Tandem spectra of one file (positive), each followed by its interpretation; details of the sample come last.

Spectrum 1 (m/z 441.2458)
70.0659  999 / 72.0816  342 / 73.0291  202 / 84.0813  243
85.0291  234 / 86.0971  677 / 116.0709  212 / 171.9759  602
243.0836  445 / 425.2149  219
By mass alone: 116.0709 C5H10NO2+, 86.0971 C5H12N+, 85.0291 C4H5O2+, 84.0813 C5H10N+, 73.0291 C3H5O2+. RT = 536 s

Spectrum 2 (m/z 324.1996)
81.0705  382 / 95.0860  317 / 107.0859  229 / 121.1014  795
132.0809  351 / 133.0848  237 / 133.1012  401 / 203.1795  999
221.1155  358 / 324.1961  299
Formula candidates: C18H30NO2S+ (score 0.66, explains 79%). If right, neutral C18H29NO2S, [M+H]+. If C18H30NO2S+: main product ions: 203.1795 C15H23+, 133.1012 C10H13+, 132.0809 C9H10N+, 121.1014 C9H13+, 107.0859 C8H11+, 95.0860 C7H11+, 81.0705 C6H9+. RT = 536 s

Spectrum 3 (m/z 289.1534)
84.0450  279 [C4H6NO+] / 98.0969  134 [C6H12N+] / 105.0703  165 [C8H9+] / 120.0811  999 [C8H10N+]
135.0807  54 [C9H11O+] / 180.1020  267 [C10H14NO2+] / 186.0917  68 [C12H12NO+] / 229.2358  56
231.1133  249 [C13H15N2O2+] / 273.1841  67
Tentative composition C16H21N2O3+. (p = 0.63). RT = 538 s

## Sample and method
Run type: blank
Title: Streptomyces clavuligerus Lab
Repository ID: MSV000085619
